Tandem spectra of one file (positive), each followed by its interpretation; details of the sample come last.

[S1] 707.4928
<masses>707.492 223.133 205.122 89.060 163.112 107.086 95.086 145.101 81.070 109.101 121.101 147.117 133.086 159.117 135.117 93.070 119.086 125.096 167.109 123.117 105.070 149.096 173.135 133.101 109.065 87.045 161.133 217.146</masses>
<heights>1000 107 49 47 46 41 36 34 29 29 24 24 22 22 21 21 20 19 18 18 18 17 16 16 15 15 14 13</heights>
Tentative composition C35H72NaO12+. This ion alone may not settle the call. (p = 0.71). Observed at 337 s.
Annotated peaks: 707.492 = C35H72NaO12+ precursor; 223.133 = C13H19O3+; 205.122 = C13H17O2+; 163.112 = C11H15O+; 161.133 = C12H17+; 159.117 = C12H15+; 149.096 = C10H13O+; 147.117 = C11H15+; 145.101 = C11H13+; 135.117 = C10H15+; 123.117 = C9H15+; 119.086 = C9H11+; 109.101 = C8H13+; 109.065 = C7H9O+; 107.086 = C8H11+; 105.070 = C8H9+; 95.086 = C7H11+; 93.070 = C7H9+; 89.060 = C4H9O2+; 87.045 = C4H7O2+; 81.070 = C6H9+

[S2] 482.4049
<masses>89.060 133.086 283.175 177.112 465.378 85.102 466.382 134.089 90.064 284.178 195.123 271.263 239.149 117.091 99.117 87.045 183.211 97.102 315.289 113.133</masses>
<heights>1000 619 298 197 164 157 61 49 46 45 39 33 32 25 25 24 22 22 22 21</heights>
Likely formula C25H52O7 ([M+NH4]+, ion C25H56NO7+). Likely class: Organooxygen compounds. (p = 0.86). Observed at 339 s.
Possible structures for C25H52O7 [M+NH4]+ (probability): CCCCCCCCCCCCCOCCOCCOCCOCCOCCOCCO 27%; CCCCCCCCCCCC(C)OCCOCCOCCOCCOCCOCCO (in silico) 8%; other 65%
Annotated peaks: 465.378 = C25H53O7+ loss of NH3; 283.175 = C12H27O7+ loss of C13H29N; 85.102 = C6H13+

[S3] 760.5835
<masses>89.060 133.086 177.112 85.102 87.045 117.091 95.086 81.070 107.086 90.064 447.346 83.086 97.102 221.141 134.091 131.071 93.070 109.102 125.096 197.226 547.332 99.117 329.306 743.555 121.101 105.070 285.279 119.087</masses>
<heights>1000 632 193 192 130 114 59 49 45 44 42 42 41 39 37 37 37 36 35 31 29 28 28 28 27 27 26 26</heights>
By mass alone: 117.091 C6H13O2+, 95.086 C7H11+, 89.060 C4H9O2+, 87.045 C4H7O2+, 85.102 C6H13+. Possible markers: 89.060 (polyethylene glycol unit). No formula scored well. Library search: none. Observed at 340 s.

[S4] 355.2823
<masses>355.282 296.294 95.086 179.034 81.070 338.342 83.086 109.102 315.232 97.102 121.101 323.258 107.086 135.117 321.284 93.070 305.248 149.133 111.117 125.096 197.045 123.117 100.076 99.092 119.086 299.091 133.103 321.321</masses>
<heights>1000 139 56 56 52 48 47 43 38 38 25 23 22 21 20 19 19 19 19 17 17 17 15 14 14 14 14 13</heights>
By mass alone: 149.133 C11H17+, 135.117 C10H15+, 123.117 C9H15+, 119.086 C9H11+, 111.117 C8H15+, 109.102 C8H13+, 107.086 C8H11+, 100.076 C5H10NO+, 99.092 C5H11N2+, 97.102 C7H13+, 95.086 C7H11+, 93.070 C7H9+, 83.086 C6H11+, 81.070 C6H9+. No formula scored well. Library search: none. Observed at 340 s.

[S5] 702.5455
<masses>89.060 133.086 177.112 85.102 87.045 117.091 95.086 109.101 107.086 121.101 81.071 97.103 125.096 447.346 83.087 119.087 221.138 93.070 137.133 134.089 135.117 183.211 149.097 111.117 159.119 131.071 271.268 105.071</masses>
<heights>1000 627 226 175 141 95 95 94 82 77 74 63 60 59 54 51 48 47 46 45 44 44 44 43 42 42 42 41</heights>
By mass alone: 117.091 C6H13O2+, 109.101 C8H13+, 107.086 C8H11+, 95.086 C7H11+, 89.060 C4H9O2+, 87.045 C4H7O2+, 85.102 C6H13+, 81.071 C6H9+. Possible markers: 89.060 (polyethylene glycol unit). No formula scored well. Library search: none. Observed at 340 s.

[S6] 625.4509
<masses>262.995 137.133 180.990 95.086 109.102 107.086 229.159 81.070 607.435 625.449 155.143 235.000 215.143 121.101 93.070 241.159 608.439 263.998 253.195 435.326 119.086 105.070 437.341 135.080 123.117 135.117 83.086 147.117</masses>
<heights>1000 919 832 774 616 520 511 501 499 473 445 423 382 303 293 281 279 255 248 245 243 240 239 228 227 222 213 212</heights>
Tentative composition C32H65O11+. This ion alone may not settle the call. (p = 0.62). Observed at 342 s.
Annotated peaks: 625.449 = C32H65O11+ precursor; 253.195 = C19H25+; 241.159 = C17H21O+; 229.159 = C16H21O+; 215.143 = C15H19O+; 155.143 = C10H19O+; 147.117 = C11H15+; 137.133 = C10H17+; 135.117 = C10H15+; 123.117 = C9H15+; 119.086 = C9H11+; 109.102 = C8H13+; 107.086 = C8H11+; 105.070 = C8H9+; 95.086 = C7H11+; 93.070 = C7H9+; 83.086 = C6H11+; 81.070 = C6H9+

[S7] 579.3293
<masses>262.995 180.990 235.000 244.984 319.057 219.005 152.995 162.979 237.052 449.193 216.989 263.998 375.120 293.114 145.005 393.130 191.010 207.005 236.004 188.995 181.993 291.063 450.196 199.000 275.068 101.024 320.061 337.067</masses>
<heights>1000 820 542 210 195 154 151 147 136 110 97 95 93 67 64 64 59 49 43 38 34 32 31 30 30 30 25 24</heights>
Tentative composition C28H52O10P+. (p = 0.67). Observed at 342 s.
Annotated peaks: 449.193 = C20H34O9P+ loss of C8H18O; 393.130 = C16H26O9P+ loss of C12H26O; 293.114 = C12H22O6P+; 262.995 = C8H8O8P+; 244.984 = C8H6O7P+; 237.052 = C8H14O6P+; 235.000 = C7H8O7P+; 219.005 = C7H8O6P+; 216.989 = C7H6O6P+; 207.005 = C6H8O6P+; 191.010 = C6H8O5P+; 180.990 = C4H6O6P+; 162.979 = C4H4O5P+; 152.995 = C3H6O5P+; 145.005 = C5H6O3P+

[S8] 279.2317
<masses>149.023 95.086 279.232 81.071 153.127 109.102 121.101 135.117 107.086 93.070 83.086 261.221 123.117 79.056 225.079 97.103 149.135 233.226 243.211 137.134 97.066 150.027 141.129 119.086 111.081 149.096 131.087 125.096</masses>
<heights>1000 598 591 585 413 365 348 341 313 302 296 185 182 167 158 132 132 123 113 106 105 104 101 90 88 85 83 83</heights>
The ion is C18H31O2+. Likely class: Fatty Acyls. (p = 1.00). Observed at 343 s.
Annotated peaks: 279.232 = C18H31O2+ precursor; 261.221 = C18H29O+ loss of H2O; 243.211 = C18H27+ loss of 2 H2O; 233.226 = C17H29+ loss of CH2O2; 153.127 = C10H17O+ loss of C8H14O; 149.096 = C10H13O+ loss of C8H18O; 135.117 = C10H15+ loss of C8H16O2; 123.117 = C9H15+ loss of C9H16O2; 119.086 = C9H11+ loss of C9H20O2; 111.081 = C7H11O+ loss of C11H20O; 109.102 = C8H13+ loss of C10H18O2; 107.086 = C8H11+ loss of C10H20O2; 95.086 = C7H11+ loss of C11H20O2; 93.070 = C7H9+ loss of C11H22O2; 83.086 = C6H11+ loss of C12H20O2; 81.071 = C6H9+ loss of C12H22O2

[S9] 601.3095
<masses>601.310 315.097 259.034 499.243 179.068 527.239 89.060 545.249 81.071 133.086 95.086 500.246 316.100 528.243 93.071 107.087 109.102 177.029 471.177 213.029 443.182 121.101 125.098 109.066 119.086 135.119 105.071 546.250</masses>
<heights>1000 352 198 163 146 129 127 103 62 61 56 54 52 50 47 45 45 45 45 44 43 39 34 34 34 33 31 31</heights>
Likely formula C28H51O10P ([M+Na]+, ion C28H51NaO10P+). A better scan would help confirm this. (p = 0.75). Observed at 343 s.
Annotated peaks: 601.310 = C28H51NaO10P+ precursor; 545.249 = C24H43NaO10P+ loss of C4H8; 527.239 = C24H41NaO9P+ loss of C4H10O; 499.243 = C23H41NaO8P+ loss of C5H10O2; 471.177 = C20H33NaO9P+ loss of C8H18O; 443.182 = C19H33NaO8P+ loss of C9H18O2; 315.097 = C12H21NaO6P+; 259.034 = C8H13NaO6P+; 213.029 = C7H11NaO4P+; 179.068 = C8H12NaO3+; 177.029 = C4H11NaO4P+; 119.086 = C9H11+; 109.102 = C8H13+; 105.071 = C8H9+; 95.086 = C7H11+; 93.071 = C7H9+; 89.060 = C4H9O2+

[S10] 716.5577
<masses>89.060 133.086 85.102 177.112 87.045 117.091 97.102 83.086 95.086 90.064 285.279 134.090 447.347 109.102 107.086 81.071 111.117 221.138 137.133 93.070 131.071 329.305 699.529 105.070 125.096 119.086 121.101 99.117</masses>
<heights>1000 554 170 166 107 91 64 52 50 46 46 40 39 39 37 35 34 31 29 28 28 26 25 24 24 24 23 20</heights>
By mass alone: 117.091 C6H13O2+, 97.102 C7H13+, 95.086 C7H11+, 89.060 C4H9O2+, 87.045 C4H7O2+, 85.102 C6H13+, 83.086 C6H11+. Possible markers: 89.060 (polyethylene glycol unit). No formula scored well. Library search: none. Observed at 344 s.

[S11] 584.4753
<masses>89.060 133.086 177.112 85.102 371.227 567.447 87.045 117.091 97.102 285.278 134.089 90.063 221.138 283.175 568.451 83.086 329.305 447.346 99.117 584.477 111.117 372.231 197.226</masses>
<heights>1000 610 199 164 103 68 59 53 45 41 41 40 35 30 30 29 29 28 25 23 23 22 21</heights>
Tentatively CCCCCCCCCCCCCCOCCOCCOCCOCCOCCOCCOCCOCCO or a related isomer (C30H62O9, [M+NH4]+). (p = 0.65). Observed at 344 s.
Possible structures for C30H62O9 [M+NH4]+ (probability): CCCCCCCCCCCCCCOCCOCCOCCOCCOCCOCCOCCOCCO 65%; other 35%
Annotated peaks: 584.477 = C30H66NO9+ precursor; 567.447 = C30H63O9+ loss of NH3; 371.227 = C16H35O9+; 285.278 = C18H37O2+; 177.112 = C8H17O4+; 117.091 = C6H13O2+; 97.102 = C7H13+; 89.060 = C4H9O2+; 87.045 = C4H7O2+; 85.102 = C6H13+

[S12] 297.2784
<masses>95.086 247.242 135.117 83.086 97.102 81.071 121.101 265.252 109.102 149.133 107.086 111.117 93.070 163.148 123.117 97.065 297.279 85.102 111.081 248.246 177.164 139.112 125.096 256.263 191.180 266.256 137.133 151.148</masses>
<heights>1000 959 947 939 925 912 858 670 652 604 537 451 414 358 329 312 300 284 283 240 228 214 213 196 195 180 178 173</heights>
Likely formula C19H36O2 ([M+H]+, ion C19H37O2+). (p = 0.84). Observed at 345 s.
Annotated peaks: 297.279 = C19H37O2+ precursor; 265.252 = C18H33O+ loss of CH4O; 247.242 = C18H31+ loss of CH6O2; 163.148 = C12H19+ loss of C7H18O2; 151.148 = C11H19+ loss of C8H18O2; 149.133 = C11H17+ loss of C8H20O2; 139.112 = C9H15O+ loss of C10H22O; 137.133 = C10H17+ loss of C9H20O2; 135.117 = C10H15+ loss of C9H22O2; 123.117 = C9H15+ loss of C10H22O2; 111.117 = C8H15+ loss of C11H22O2; 111.081 = C7H11O+ loss of C12H26O; 109.102 = C8H13+ loss of C11H24O2; 107.086 = C8H11+ loss of C11H26O2; 97.102 = C7H13+; 97.065 = C6H9O+; 95.086 = C7H11+; 93.070 = C7H9+; 85.102 = C6H13+; 83.086 = C6H11+; 81.071 = C6H9+

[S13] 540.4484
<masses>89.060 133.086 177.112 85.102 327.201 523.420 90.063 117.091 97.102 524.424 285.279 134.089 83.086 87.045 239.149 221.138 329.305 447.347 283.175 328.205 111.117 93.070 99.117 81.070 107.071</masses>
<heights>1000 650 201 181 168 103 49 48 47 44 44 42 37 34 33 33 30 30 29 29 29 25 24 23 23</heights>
Tentatively CCCCCCCCCCCCCCOCCOCCOCCOCCOCCOCCOCCO or a related isomer (C28H58O8, [M+NH4]+). Likely class: Organooxygen compounds. (p = 0.53). Observed at 345 s.
Possible structures for C28H58O8 [M+NH4]+ (probability): CCCCCCCCCCCCCCOCCOCCOCCOCCOCCOCCOCCO 53%; other 47%
Annotated peaks: 523.420 = C28H59O8+ loss of NH3; 327.201 = C14H31O8+; 285.279 = C18H37O2+; 117.091 = C6H13O2+; 97.102 = C7H13+; 85.102 = C6H13+

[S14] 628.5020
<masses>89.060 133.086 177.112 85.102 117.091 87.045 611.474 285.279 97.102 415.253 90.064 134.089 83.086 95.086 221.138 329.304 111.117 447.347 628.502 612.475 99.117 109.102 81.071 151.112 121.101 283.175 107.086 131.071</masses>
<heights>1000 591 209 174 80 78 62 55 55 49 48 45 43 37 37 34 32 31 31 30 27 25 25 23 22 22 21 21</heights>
Tentatively CCCCCCCCCCCCCCOCCOCCOCCOCCOCCOCCOCCOCCOCCO or a related isomer (C32H66O10, [M+NH4]+). (p = 0.61). Observed at 345 s.
Possible structures for C32H66O10 [M+NH4]+ (probability): CCCCCCCCCCCCCCOCCOCCOCCOCCOCCOCCOCCOCCOCCO 61%; other 39%
Annotated peaks: 628.502 = C32H70NO10+ precursor; 611.474 = C32H67O10+ loss of NH3; 415.253 = C18H39O10+; 285.279 = C18H37O2+; 177.112 = C8H17O4+; 117.091 = C6H13O2+; 97.102 = C7H13+; 89.060 = C4H9O2+; 87.045 = C4H7O2+; 85.102 = C6H13+; 83.086 = C6H11+

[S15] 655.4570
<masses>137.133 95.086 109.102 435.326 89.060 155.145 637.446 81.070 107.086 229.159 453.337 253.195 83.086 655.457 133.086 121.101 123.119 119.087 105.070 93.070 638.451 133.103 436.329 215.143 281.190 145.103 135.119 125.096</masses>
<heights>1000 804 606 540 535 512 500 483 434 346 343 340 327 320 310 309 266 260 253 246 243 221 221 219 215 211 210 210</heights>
Tentative composition C40H63O7+. (p = 0.79). Observed at 346 s.
Annotated peaks: 655.457 = C40H63O7+ precursor; 637.446 = C40H61O6+ loss of H2O; 453.337 = C30H45O3+; 435.326 = C30H43O2+; 281.190 = C20H25O+; 253.195 = C19H25+; 229.159 = C16H21O+; 215.143 = C15H19O+; 137.133 = C10H17+; 109.102 = C8H13+; 107.086 = C8H11+; 105.070 = C8H9+; 95.086 = C7H11+; 93.070 = C7H9+; 83.086 = C6H11+; 81.070 = C6H9+

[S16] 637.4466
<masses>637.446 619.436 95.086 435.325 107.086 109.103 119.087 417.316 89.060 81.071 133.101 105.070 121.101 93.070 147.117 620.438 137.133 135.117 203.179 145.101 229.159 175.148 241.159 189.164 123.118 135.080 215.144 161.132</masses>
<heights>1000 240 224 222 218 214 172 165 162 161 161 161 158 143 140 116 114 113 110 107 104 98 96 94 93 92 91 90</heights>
Tentative composition C40H61O6+. (p = 0.56). Observed at 346 s.
Annotated peaks: 637.446 = C40H61O6+ precursor; 619.436 = C40H59O5+ loss of H2O; 435.325 = C30H43O2+; 417.316 = C30H41O+; 241.159 = C17H21O+; 229.159 = C16H21O+; 215.144 = C15H19O+; 203.179 = C15H23+; 189.164 = C14H21+; 175.148 = C13H19+; 161.132 = C12H17+; 147.117 = C11H15+; 145.101 = C11H13+; 137.133 = C10H17+; 135.117 = C10H15+; 107.086 = C8H11+; 105.070 = C8H9+; 95.086 = C7H11+; 93.070 = C7H9+; 81.071 = C6H9+

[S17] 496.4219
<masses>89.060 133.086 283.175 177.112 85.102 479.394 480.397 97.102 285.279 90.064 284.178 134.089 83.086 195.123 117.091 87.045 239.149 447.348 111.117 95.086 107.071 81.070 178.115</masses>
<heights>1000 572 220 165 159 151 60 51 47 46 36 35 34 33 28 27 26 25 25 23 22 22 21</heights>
Likely formula C26H54O7 ([M+NH4]+, ion C26H58NO7+). A better scan would help confirm this. (p = 0.83). Observed at 346 s.
Possible structures for C26H54O7 [M+NH4]+ (probability): 3,6,9,12,15,18-Hexaoxadotriacontan-1-ol, CCCCCCCCCCCCCCOCCOCCOCCOCCOCCOCCO 28%; CCCCCCCCCCCCC(C)OCCOCCOCCOCCOCCOCCO (in silico) 5%; other 67%
Annotated peaks: 479.394 = C26H55O7+ loss of NH3; 283.175 = C12H27O7+; 97.102 = C7H13+; 85.102 = C6H13+

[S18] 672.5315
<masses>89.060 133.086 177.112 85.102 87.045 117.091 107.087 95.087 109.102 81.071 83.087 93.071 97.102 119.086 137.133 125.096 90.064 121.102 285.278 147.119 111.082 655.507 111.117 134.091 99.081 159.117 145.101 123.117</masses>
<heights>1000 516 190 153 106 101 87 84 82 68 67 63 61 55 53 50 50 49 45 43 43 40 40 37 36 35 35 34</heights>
By mass alone: 137.133 C10H17+, 119.086 C9H11+, 117.091 C6H13O2+, 109.102 C8H13+, 97.102 C7H13+, 89.060 C4H9O2+, 87.045 C4H7O2+, 85.102 C6H13+. Possible markers: 89.060 (polyethylene glycol unit). No formula scored well. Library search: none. Observed at 346 s.

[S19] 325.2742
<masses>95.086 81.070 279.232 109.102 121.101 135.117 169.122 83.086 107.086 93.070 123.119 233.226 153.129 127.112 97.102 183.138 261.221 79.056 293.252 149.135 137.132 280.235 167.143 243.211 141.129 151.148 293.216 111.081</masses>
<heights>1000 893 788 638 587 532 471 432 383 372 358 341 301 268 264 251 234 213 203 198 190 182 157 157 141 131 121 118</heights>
Likely formula C20H36O3 ([M+H]+, ion C20H37O3+). (p = 0.86). Observed at 346 s.
Annotated peaks: 279.232 = C18H31O2+ loss of C2H6O; 261.221 = C18H29O+ loss of C2H8O2; 243.211 = C18H27+ loss of C2H10O3; 233.226 = C17H29+ loss of C3H8O3; 183.138 = C11H19O2+ loss of C9H18O; 169.122 = C10H17O2+ loss of C10H20O; 167.143 = C11H19O+ loss of C9H18O2; 151.148 = C11H19+ loss of C9H18O3; 137.132 = C10H17+ loss of C10H20O3; 135.117 = C10H15+ loss of C10H22O3; 127.112 = C8H15O+ loss of C12H22O2; 111.081 = C7H11O+; 109.102 = C8H13+; 107.086 = C8H11+; 97.102 = C7H13+; 95.086 = C7H11+; 93.070 = C7H9+; 83.086 = C6H11+; 81.070 = C6H9+

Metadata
Listed for the study as a whole: Homo sapiens, environmental samples
Mass spectrometer: Orbitrap (Q-Exactive)
Study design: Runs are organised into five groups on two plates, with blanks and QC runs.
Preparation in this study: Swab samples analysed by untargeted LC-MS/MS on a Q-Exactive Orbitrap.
Sample: material: swab
